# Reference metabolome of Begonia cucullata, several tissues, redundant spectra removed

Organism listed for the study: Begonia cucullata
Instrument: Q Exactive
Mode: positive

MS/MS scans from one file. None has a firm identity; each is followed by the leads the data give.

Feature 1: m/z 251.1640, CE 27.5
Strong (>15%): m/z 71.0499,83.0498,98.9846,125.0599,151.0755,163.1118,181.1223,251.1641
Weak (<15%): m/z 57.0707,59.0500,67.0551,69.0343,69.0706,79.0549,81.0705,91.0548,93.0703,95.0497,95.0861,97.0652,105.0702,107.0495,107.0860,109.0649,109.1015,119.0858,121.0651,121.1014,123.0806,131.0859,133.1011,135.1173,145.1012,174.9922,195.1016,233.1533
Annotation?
Likely formula C15H22O3 ([M+H]+, ion C15H23O3+).
Peak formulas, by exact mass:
251.1641: C15H23O3+ precursor
233.1533: C15H21O2+ (loss of H2O)
195.1016: C11H15O3+ (loss of C4H8)
181.1223: C11H17O2+ (loss of C4H6O)
163.1118: C11H15O+ (loss of C4H8O2)
151.0755: C9H11O2+ (loss of C6H12O)
145.1012: C11H13+ (loss of C4H10O3)
131.0859: C10H11+ (loss of C5H12O3)
125.0599: C7H9O2+ (loss of C8H14O)
123.0806: C8H11O+ (loss of C7H12O2)
121.1014: C9H13+ (loss of C6H10O3)
119.0858: C9H11+ (loss of C6H12O3)
109.1015: C8H13+ (loss of C7H10O3)
109.0649: C7H9O+ (loss of C8H14O2)
107.0860: C8H11+ (loss of C7H12O3)
105.0702: C8H9+ (loss of C7H14O3)
97.0652: C6H9O+ (loss of C9H14O2)
95.0861: C7H11+ (loss of C8H12O3)
95.0497: C6H7O+ (loss of C9H16O2)
93.0703: C7H9+ (loss of C8H14O3)
91.0548: C7H7+ (loss of C8H16O3)
83.0498: C5H7O+ (loss of C10H16O2)
81.0705: C6H9+ (loss of C9H14O3)
79.0549: C6H7+ (loss of C9H16O3)
71.0499: C4H7O+ (loss of C11H16O2)
67.0551: C5H7+ (loss of C10H16O3)
59.0500: C3H7O+ (loss of C12H16O2)
57.0707: C4H9+ (loss of C11H14O3)

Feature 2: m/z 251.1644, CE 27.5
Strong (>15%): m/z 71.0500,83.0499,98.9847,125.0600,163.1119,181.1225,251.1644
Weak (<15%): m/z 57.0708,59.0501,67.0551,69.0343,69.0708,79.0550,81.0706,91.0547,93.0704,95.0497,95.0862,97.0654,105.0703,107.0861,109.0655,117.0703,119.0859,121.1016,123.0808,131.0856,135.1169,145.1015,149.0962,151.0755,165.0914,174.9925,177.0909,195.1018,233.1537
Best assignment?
Likely formula C15H22O3 ([M+H]+, ion C15H23O3+).
Peak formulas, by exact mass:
251.1644: C15H23O3+ precursor
233.1537: C15H21O2+ (loss of H2O)
195.1018: C11H15O3+ (loss of C4H8)
181.1225: C11H17O2+ (loss of C4H6O)
163.1119: C11H15O+ (loss of C4H8O2)
151.0755: C9H11O2+ (loss of C6H12O)
145.1015: C11H13+ (loss of C4H10O3)
135.1169: C10H15+ (loss of C5H8O3)
131.0856: C10H11+ (loss of C5H12O3)
125.0600: C7H9O2+ (loss of C8H14O)
123.0808: C8H11O+ (loss of C7H12O2)
121.1016: C9H13+ (loss of C6H10O3)
119.0859: C9H11+ (loss of C6H12O3)
107.0861: C8H11+ (loss of C7H12O3)
105.0703: C8H9+ (loss of C7H14O3)
97.0654: C6H9O+ (loss of C9H14O2)
95.0862: C7H11+ (loss of C8H12O3)
95.0497: C6H7O+ (loss of C9H16O2)
93.0704: C7H9+ (loss of C8H14O3)
83.0499: C5H7O+ (loss of C10H16O2)
81.0706: C6H9+ (loss of C9H14O3)
79.0550: C6H7+ (loss of C9H16O3)
71.0500: C4H7O+ (loss of C11H16O2)
59.0501: C3H7O+ (loss of C12H16O2)
57.0708: C4H9+ (loss of C11H14O3)

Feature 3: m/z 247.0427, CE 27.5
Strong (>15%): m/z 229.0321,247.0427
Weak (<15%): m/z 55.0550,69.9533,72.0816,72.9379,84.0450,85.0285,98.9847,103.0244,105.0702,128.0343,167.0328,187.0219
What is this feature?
Best ion formula, uncertain: C7H12NaO8+. The call may need more than this one scan.
Peak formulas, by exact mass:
247.0427: C7H12NaO8+ precursor
229.0321: C7H10NaO7+ (loss of H2O)
187.0219: C5H8NaO6+ (loss of C2H4O2)
167.0328: C6H8NaO4+ (loss of CH4O4)
85.0285: C4H5O2+ (loss of C3H7NaO6)
55.0550: C4H7+ (loss of C3H5NaO8)

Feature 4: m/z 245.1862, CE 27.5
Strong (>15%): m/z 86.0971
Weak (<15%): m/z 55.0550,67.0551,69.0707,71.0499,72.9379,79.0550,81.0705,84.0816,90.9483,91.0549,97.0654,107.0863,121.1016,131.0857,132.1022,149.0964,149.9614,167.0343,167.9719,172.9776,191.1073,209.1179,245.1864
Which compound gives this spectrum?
[M+H]+ of C12H24N2O3; probably H-Leu-Ile-OH, CCC(C)C(NC(=O)C(N)CC(C)C)C(=O)O or a near isomer.
Peak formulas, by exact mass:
245.1864: C12H25N2O3+ precursor
91.0549: C7H7+ (loss of C5H18N2O3)
86.0971: C5H12N+ (loss of C7H13NO3)
69.0707: C5H9+ (loss of C7H16N2O3)
Structure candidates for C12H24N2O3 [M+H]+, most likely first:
H-Leu-Ile-OH, CCC(C)C(NC(=O)C(N)CC(C)C)C(=O)O, p=0.10
Leucylleucine, CC(C)CC(N)C(=O)NC(CC(C)C)C(=O)O, p=0.05
H-Ile-Leu-OH, CCC(C)C(N)C(=O)NC(CC(C)C)C(=O)O, p=0.05
Isoleucylisoleucine, CCC(C)C(N)C(=O)NC(C(=O)O)C(C)CC, p=0.04
other, p=0.76

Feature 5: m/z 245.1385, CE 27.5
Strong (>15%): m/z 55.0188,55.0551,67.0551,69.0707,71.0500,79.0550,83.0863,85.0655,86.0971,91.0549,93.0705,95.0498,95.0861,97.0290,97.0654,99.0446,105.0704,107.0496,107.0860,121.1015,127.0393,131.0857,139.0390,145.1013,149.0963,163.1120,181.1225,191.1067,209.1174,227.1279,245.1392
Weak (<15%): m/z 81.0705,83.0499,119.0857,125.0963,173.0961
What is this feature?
Neutral losses: H2O to 227.1279, 2 H2O to 209.1174, 3 H2O to 191.1067, CH2O2 + H2O to 181.1225. Small ions: 127.0393 C6H7O3+, 125.0963 C8H13O+, 121.1015 C9H13+, 107.0860 C8H11+, 99.0446 C5H7O2+, 97.0654 C6H9O+, 97.0290 C5H5O2+, 95.0861 C7H11+, 95.0498 C6H7O+, 93.0705 C7H9+, 86.0971 C5H12N+, 85.0655 C5H9O+, 81.0705 C6H9+. Often a marker: 86.0971 (leucine or isoleucine immonium); isomers are possible. No confident formula. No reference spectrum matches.

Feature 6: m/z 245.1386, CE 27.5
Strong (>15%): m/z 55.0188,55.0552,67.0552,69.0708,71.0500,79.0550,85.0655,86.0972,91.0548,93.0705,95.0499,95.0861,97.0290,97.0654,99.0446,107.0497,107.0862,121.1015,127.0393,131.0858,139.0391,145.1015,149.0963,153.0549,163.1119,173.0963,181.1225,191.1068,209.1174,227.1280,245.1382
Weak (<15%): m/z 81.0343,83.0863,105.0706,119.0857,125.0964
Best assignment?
Neutral losses: H2O to 227.1280, 2 H2O to 209.1174, 3 H2O to 191.1068, CH2O2 + H2O to 181.1225. Small ions: 127.0393 C6H7O3+, 125.0964 C8H13O+, 121.1015 C9H13+, 107.0862 C8H11+, 99.0446 C5H7O2+, 97.0654 C6H9O+, 97.0290 C5H5O2+, 95.0861 C7H11+, 95.0499 C6H7O+, 93.0705 C7H9+, 86.0972 C5H12N+, 85.0655 C5H9O+. Often a marker: 86.0972 (leucine or isoleucine immonium); isomers are possible. No confident formula. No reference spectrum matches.

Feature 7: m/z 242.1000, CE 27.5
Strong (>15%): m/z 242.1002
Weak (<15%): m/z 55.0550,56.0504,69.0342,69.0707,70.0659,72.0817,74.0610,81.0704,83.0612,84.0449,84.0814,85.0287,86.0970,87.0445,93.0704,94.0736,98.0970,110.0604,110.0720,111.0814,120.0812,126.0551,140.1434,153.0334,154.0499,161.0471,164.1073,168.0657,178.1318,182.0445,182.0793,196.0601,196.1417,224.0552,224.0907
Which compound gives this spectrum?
Neutral losses: H2O to 224.0907, C2H4O2 to 182.0793. Small ions: 168.0657 C8H10NO3+, 110.0720 C5H8N3+, 98.0970 C6H12N+, 87.0445 C4H7O2+, 86.0970 C5H12N+, 85.0287 C4H5O2+, 84.0814 C5H10N+, 84.0449 C4H6NO+, 81.0704 C6H9+. Often a marker: 110.0720 (histidine immonium), 86.0970 (leucine or isoleucine immonium), 84.0814 (lysine or pipecolate immonium); isomers are possible. No confident formula. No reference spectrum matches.

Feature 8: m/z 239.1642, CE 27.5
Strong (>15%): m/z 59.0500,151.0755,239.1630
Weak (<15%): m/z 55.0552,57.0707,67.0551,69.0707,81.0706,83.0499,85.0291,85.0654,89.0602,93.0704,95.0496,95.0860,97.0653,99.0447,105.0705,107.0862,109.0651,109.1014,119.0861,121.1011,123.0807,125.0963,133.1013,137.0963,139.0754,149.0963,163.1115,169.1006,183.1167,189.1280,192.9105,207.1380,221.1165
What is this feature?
Likely formula C14H22O3 ([M+H]+, ion C14H23O3+).
Peak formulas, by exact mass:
239.1630: C14H23O3+ precursor
207.1380: C13H19O2+ (loss of CH4O)
151.0755: C9H11O2+ (loss of C5H12O)
123.0807: C8H11O+ (loss of C6H12O2)
95.0860: C7H11+ (loss of C7H12O3)
59.0500: C3H7O+ (loss of C11H16O2)

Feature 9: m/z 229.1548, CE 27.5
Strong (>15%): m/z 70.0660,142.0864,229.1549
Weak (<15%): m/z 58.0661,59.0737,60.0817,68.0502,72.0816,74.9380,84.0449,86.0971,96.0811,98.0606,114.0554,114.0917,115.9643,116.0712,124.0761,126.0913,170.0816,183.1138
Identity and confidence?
[M]+ of C11H21N2O3; best candidate, uncertain: Tmap, CC(C(=O)N1CCCC1C(=O)[O-])[N+](C)(C)C.
Peak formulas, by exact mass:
229.1549: C11H21N2O3+ precursor
170.0816: C8H12NO3+ (loss of C3H9N)
142.0864: C7H12NO2+ (loss of C4H9NO)
124.0761: C7H10NO+ (loss of C4H11NO2)
114.0917: C6H12NO+ (loss of C5H9NO2)
114.0554: C5H8NO2+ (loss of C6H13NO)
70.0660: C4H8N+ (loss of C7H13NO3)
60.0817: C3H10N+ (loss of C8H11NO3)
58.0661: C3H8N+ (loss of C8H13NO3)
Structure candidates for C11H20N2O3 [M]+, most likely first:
Tmap, CC(C(=O)N1CCCC1C(=O)[O-])[N+](C)(C)C, p=0.70
other, p=0.30

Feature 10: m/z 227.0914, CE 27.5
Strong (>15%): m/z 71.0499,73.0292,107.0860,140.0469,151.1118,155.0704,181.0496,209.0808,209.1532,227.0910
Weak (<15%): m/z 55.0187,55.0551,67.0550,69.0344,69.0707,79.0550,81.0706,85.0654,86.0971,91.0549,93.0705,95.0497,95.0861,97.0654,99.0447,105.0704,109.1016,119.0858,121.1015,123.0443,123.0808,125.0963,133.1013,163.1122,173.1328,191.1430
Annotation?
[M+H]+ of C11H14O5; best candidate, uncertain: COc1cc(C(=O)CCO)cc(OC)c1O.
Peak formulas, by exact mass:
227.0910: C11H15O5+ precursor
209.0808: C11H13O4+ (loss of H2O)
181.0496: C9H9O4+ (loss of C2H6O)
155.0704: C8H11O3+ (loss of C3H4O2)
140.0469: C7H8O3+•
125.0963: C8H13O+ (loss of C3H2O4)
123.0808: C8H11O+ (loss of C3H4O4)
123.0443: C7H7O2+ (loss of C4H8O3)
121.1015: C9H13+ (loss of C2H2O5)
119.0858: C9H11+ (loss of C2H4O5)
109.1016: C8H13+ (loss of C3H2O5)
107.0860: C8H11+ (loss of C3H4O5)
105.0704: C8H9+ (loss of C3H6O5)
99.0447: C5H7O2+ (loss of C6H8O3)
97.0654: C6H9O+ (loss of C5H6O4)
95.0861: C7H11+ (loss of C4H4O5)
95.0497: C6H7O+ (loss of C5H8O4)
93.0705: C7H9+ (loss of C4H6O5)
91.0549: C7H7+ (loss of C4H8O5)
85.0654: C5H9O+ (loss of C6H6O4)
81.0706: C6H9+ (loss of C5H6O5)
79.0550: C6H7+ (loss of C5H8O5)
73.0292: C3H5O2+ (loss of C8H10O3)
71.0499: C4H7O+ (loss of C7H8O4)
69.0707: C5H9+ (loss of C6H6O5)
69.0344: C4H5O+ (loss of C7H10O4)
67.0550: C5H7+ (loss of C6H8O5)
55.0551: C4H7+ (loss of C7H8O5)
55.0187: C3H3O+ (loss of C8H12O4)
Structure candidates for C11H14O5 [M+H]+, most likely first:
COc1cc(C(=O)CCO)cc(OC)c1O, p=0.62
other, p=0.38

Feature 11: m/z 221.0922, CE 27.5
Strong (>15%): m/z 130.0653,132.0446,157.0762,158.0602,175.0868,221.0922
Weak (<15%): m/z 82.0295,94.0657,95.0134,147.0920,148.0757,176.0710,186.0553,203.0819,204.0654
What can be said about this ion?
[M+H]+ of C11H12N2O3; best candidate, uncertain: Oxindolylalanine, NC(CC1C(=O)Nc2ccccc21)C(=O)O.
Peak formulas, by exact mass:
221.0922: C11H13N2O3+ precursor
204.0654: C11H10NO3+ (loss of NH3)
203.0819: C11H11N2O2+ (loss of H2O)
175.0868: C10H11N2O+ (loss of CH2O2)
158.0602: C10H8NO+ (loss of CH5NO2)
157.0762: C10H9N2+ (loss of CH2O2 + H2O)
132.0446: C8H6NO+ (loss of C3H7NO2)
130.0653: C9H8N+ (loss of C2H5NO3)
94.0657: C6H8N+ (loss of C5H5NO3)
Structure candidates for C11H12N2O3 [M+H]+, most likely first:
Oxindolylalanine, NC(CC1C(=O)Nc2ccccc21)C(=O)O, p=0.64
O=C(O)C1CC2c3ccccc3NOC2N1, p=0.04
2-(3-amino-2-oxo-3,4-dihydro-1H-quinolin-4-yl)acetic acid, NC1C(=O)Nc2ccccc2C1CC(=O)O, p=0.04
O=C(O)C1CC2(O)c3ccccc3NC2N1, p=0.03
other, p=0.25

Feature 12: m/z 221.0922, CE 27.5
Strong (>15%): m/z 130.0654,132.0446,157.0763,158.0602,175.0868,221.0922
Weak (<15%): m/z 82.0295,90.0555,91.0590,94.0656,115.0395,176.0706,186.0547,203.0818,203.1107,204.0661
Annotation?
[M+H]+ of C11H12N2O3; best candidate, uncertain: Oxindolylalanine, NC(CC1C(=O)Nc2ccccc21)C(=O)O.
Peak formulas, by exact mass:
221.0922: C11H13N2O3+ precursor
175.0868: C10H11N2O+ (loss of CH2O2)
158.0602: C10H8NO+ (loss of CH5NO2)
157.0763: C10H9N2+ (loss of CH2O2 + H2O)
132.0446: C8H6NO+ (loss of C3H7NO2)
130.0654: C9H8N+ (loss of C2H5NO3)
Structure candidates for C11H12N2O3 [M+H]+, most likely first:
Oxindolylalanine, NC(CC1C(=O)Nc2ccccc21)C(=O)O, p=0.64
O=C(O)C1CC2c3ccccc3NOC2N1, p=0.04
2-(3-amino-2-oxo-3,4-dihydro-1H-quinolin-4-yl)acetic acid, NC1C(=O)Nc2ccccc2C1CC(=O)O, p=0.04
O=C(O)C1CC2(O)c3ccccc3NC2N1, p=0.03
other, p=0.25

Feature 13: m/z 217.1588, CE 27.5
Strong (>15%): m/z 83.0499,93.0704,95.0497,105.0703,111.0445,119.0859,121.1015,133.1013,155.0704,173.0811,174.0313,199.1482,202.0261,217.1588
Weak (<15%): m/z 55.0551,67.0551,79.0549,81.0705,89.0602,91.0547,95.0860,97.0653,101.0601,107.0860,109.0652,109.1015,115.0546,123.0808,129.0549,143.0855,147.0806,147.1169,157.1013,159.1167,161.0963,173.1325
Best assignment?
The ion is C15H21O+.
Peak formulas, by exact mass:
217.1588: C15H21O+ precursor
199.1482: C15H19+ (loss of H2O)
173.1325: C13H17+ (loss of C2H4O)
161.0963: C11H13O+ (loss of C4H8)
159.1167: C12H15+ (loss of C3H6O)
157.1013: C12H13+ (loss of C3H8O)
147.1169: C11H15+ (loss of C4H6O)
147.0806: C10H11O+ (loss of C5H10)
143.0855: C11H11+ (loss of C4H10O)
133.1013: C10H13+ (loss of C5H8O)
123.0808: C8H11O+ (loss of C7H10)
121.1015: C9H13+ (loss of C6H8O)
119.0859: C9H11+ (loss of C6H10O)
115.0546: C9H7+ (loss of C6H14O)
109.1015: C8H13+ (loss of C7H8O)
109.0652: C7H9O+ (loss of C8H12)
107.0860: C8H11+ (loss of C7H10O)
105.0703: C8H9+ (loss of C7H12O)
97.0653: C6H9O+ (loss of C9H12)
95.0860: C7H11+ (loss of C8H10O)
95.0497: C6H7O+ (loss of C9H14)
93.0704: C7H9+ (loss of C8H12O)
91.0547: C7H7+ (loss of C8H14O)
83.0499: C5H7O+ (loss of C10H14)
81.0705: C6H9+ (loss of C9H12O)
79.0549: C6H7+ (loss of C9H14O)
67.0551: C5H7+ (loss of C10H14O)
55.0551: C4H7+ (loss of C11H14O)

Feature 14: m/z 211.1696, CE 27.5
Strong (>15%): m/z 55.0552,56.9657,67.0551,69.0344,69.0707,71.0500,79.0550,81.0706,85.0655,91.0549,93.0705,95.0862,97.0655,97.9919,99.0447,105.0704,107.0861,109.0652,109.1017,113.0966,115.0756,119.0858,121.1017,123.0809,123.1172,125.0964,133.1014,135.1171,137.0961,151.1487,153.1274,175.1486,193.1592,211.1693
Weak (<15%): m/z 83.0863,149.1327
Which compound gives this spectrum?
Likely formula C13H22O2 ([M+H]+, ion C13H23O2+).
Peak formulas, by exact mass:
211.1693: C13H23O2+ precursor
193.1592: C13H21O+ (loss of H2O)
175.1486: C13H19+ (loss of 2 H2O)
153.1274: C10H17O+ (loss of C3H6O)
151.1487: C11H19+ (loss of C2H4O2)
149.1327: C11H17+ (loss of C2H6O2)
137.0961: C9H13O+ (loss of C4H10O)
135.1171: C10H15+ (loss of C3H8O2)
133.1014: C10H13+ (loss of C3H10O2)
125.0964: C8H13O+ (loss of C5H10O)
123.1172: C9H15+ (loss of C4H8O2)
123.0809: C8H11O+ (loss of C5H12O)
121.1017: C9H13+ (loss of C4H10O2)
115.0756: C6H11O2+ (loss of C7H12)
113.0966: C7H13O+ (loss of C6H10O)
109.1017: C8H13+ (loss of C5H10O2)
109.0652: C7H9O+ (loss of C6H14O)
107.0861: C8H11+ (loss of C5H12O2)
105.0704: C8H9+ (loss of C5H14O2)
99.0447: C5H7O2+ (loss of C8H16)
97.0655: C6H9O+ (loss of C7H14O)
95.0862: C7H11+ (loss of C6H12O2)
93.0705: C7H9+ (loss of C6H14O2)
91.0549: C7H7+ (loss of C6H16O2)
85.0655: C5H9O+ (loss of C8H14O)
83.0863: C6H11+ (loss of C7H12O2)
81.0706: C6H9+ (loss of C7H14O2)
79.0550: C6H7+ (loss of C7H16O2)
71.0500: C4H7O+ (loss of C9H16O)
69.0707: C5H9+ (loss of C8H14O2)
69.0344: C4H5O+ (loss of C9H18O)
67.0551: C5H7+ (loss of C8H16O2)
55.0552: C4H7+ (loss of C9H16O2)

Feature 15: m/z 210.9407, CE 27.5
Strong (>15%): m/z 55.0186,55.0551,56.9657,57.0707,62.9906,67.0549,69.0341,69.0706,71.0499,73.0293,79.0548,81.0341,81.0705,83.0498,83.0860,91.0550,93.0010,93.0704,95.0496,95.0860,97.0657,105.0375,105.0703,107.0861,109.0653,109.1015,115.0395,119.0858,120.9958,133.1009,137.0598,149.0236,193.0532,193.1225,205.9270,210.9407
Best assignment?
No confident formula. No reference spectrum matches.

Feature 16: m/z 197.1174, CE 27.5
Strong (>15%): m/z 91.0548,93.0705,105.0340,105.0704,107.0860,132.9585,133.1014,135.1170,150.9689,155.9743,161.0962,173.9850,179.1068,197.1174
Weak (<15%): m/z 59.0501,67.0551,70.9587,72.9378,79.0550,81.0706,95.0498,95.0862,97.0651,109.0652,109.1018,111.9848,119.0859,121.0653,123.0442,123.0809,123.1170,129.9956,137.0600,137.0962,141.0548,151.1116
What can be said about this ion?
[M+H]+ of C11H16O3, probably Loliolide, CC1(C)CC(O)CC2(C)OC(=O)C=C12.
Peak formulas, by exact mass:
197.1174: C11H17O3+ precursor
179.1068: C11H15O2+ (loss of H2O)
161.0962: C11H13O+ (loss of 2 H2O)
151.1116: C10H15O+ (loss of CH2O2)
137.0962: C9H13O+ (loss of C2H4O2)
137.0600: C8H9O2+ (loss of C3H8O)
135.1170: C10H15+ (loss of CH2O3)
133.1014: C10H13+ (loss of CH2O2 + H2O)
123.0442: C7H7O2+ (loss of C4H10O)
121.0653: C8H9O+ (loss of C3H8O2)
119.0859: C9H11+ (loss of C2H6O3)
109.1018: C8H13+ (loss of C3H4O3)
109.0652: C7H9O+ (loss of C4H8O2)
107.0860: C8H11+ (loss of C3H6O3)
105.0704: C8H9+ (loss of C3H8O3)
105.0340: C7H5O+ (loss of C4H12O2)
97.0651: C6H9O+ (loss of C5H8O2)
95.0862: C7H11+ (loss of C4H6O3)
95.0498: C6H7O+ (loss of C5H10O2)
93.0705: C7H9+ (loss of C4H8O3)
91.0548: C7H7+ (loss of C4H10O3)
81.0706: C6H9+ (loss of C5H8O3)
79.0550: C6H7+ (loss of C5H10O3)
67.0551: C5H7+ (loss of C6H10O3)
Structure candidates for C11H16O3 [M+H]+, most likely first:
Loliolide, CC1(C)CC(O)CC2(C)OC(=O)C=C12, p=0.82
other, p=0.18
